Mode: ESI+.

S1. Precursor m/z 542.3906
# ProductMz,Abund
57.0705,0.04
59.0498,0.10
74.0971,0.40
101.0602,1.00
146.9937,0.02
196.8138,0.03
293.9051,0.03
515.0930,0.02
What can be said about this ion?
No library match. Formula candidates: C26H56NO10+ (77% of fragment height). If C26H56NO10+: fragments: 101.0602 C5H9O2+, 59.0498 C3H7O+, 57.0705 C4H9+. RT 8.7 min.

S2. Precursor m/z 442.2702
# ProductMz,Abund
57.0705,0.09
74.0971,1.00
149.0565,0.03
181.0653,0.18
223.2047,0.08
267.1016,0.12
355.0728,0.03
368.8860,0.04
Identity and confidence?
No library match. Formula candidates: C25H36N3O4+ (87% of fragment height). The first would be C25H35N3O4 as [M+H]+. If C25H36N3O4+: fragment formulas: 267.1016 C17H15O3+, 181.0653 C13H9O+, 74.0971 C4H12N+, 57.0705 C4H9+. RT 8.6 min.

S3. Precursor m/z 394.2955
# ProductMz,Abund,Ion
57.0707,0.11,C4H9+
68.0309,0.02,
74.0971,1.00,C4H12N+
217.0319,0.25,
279.0917,0.02,
298.0050,0.03,
303.3156,0.05,
303.3507,0.03,
394.2956,0.03,C23H40NO4+ precursor
Which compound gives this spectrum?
Ion formula C23H40NO4+; adduct and structure open. This scan alone may not settle the call. Estimated probability 0.98. RT 8.7 min.

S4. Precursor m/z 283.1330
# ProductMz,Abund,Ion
57.0707,0.20,C4H9+
67.0551,0.04,C5H7+
74.9314,0.08,
81.0704,0.04,C6H9+
83.0860,0.04,C6H11+
95.0858,0.05,C7H11+
105.0339,0.05,C7H5O+
107.0861,0.04,C8H11+
113.0601,0.04,C6H9O2+
133.9668,0.04,
169.0999,0.04,
181.0643,0.04,
197.0962,0.04,C14H13O+ loss of C4H6O2
209.0385,0.05,
209.0601,0.66,C14H9O2+ loss of C4H10O
209.0953,0.04,
223.1113,0.04,
227.0706,0.26,C14H11O3+ loss of C4H8
236.8814,0.05,
237.1287,0.04,C17H17O+ loss of CH2O2
255.1740,0.04,
283.1331,1.00,C18H19O3+ precursor
Identity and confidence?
Ion C18H19O3+, likely [M+H]+ of C18H18O3; structure open. Estimated probability 0.88. RT 8.7 min.

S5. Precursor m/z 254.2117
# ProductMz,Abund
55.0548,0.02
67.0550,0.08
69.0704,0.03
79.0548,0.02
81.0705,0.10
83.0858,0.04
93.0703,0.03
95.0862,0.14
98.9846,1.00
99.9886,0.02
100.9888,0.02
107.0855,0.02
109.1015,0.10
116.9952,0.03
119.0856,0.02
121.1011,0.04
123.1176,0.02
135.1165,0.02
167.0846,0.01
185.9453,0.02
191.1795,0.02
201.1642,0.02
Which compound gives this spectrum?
Ion formula C15H28NO2+; adduct and structure open. Much of the strong signal is not assigned to this ion. RT 8.7 min.

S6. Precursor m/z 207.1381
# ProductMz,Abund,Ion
57.0706,0.39,C4H9+
69.0339,0.03,
80.9485,0.03,
81.0703,0.04,C6H9+
93.0703,0.04,C7H9+
95.0857,0.03,C7H11+
99.0445,0.03,
107.0855,0.05,C8H11+
109.1011,0.06,C8H13+ loss of C5H6O2
115.9643,0.16,
119.0856,0.04,C9H11+ loss of C4H8O2
121.0648,0.04,C8H9O+ loss of C5H10O
133.1007,0.04,C10H13+ loss of C3H6O2
133.9745,0.06,
147.1171,0.04,C11H15+ loss of C2H4O2
149.9398,0.03,
151.0754,0.77,C9H11O2+ loss of C4H8
161.1327,0.05,C12H17+ loss of CH2O2
175.0763,0.03,
189.1282,0.03,
189.1631,0.02,
207.1380,1.00,C13H19O2+ precursor
Annotation?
Ion C13H19O2+, likely [M+H]+ of C13H18O2; structure open. Estimated probability 0.74. RT 8.6 min.

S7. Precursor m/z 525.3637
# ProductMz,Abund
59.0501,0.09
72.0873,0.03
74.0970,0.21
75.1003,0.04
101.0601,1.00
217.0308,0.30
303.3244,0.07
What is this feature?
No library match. Formula: undetermined. By mass alone: 101.0601 C5H9O2+, 74.0970 C4H12N+. RT 8.6 min.

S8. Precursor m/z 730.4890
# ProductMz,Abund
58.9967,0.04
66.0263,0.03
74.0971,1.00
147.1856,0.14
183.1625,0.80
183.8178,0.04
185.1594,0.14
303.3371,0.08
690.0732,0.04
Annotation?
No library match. Formula candidates: C42H68NO9+ (51% of fragment height). By mass alone: 74.0971 C4H12N+. RT 8.7 min.

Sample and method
Source given for the study: environmental samples
Instrument: Q Exactive
Preparation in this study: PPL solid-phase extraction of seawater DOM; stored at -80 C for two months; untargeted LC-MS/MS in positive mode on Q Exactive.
Sample: setting: shipboard incubation experiment; material: seawater dissolved organic matter (PPL extract); method: LC-MS/MS positive mode, Q Exactive
Dataset: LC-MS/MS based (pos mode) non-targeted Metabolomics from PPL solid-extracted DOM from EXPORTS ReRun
